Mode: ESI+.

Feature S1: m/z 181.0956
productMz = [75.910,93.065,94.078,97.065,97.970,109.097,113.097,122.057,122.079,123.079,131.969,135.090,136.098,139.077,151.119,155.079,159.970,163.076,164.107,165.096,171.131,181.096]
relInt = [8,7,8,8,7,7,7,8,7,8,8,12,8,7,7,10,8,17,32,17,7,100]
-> Precursor loses CH2O2 to 135.090. Low-mass fragments fit 113.097 C7H13O+, 97.065 C6H9O+. Eluted at 2.3 min.

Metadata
Species: Homo sapiens
Mass spectrometer: maXis
Preparation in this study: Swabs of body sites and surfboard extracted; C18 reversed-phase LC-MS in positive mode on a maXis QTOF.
Sample: method: C18 reversed phase, positive mode, maXis; material: skin swab: Mouth
Project: Surferbiome Ireland
Repository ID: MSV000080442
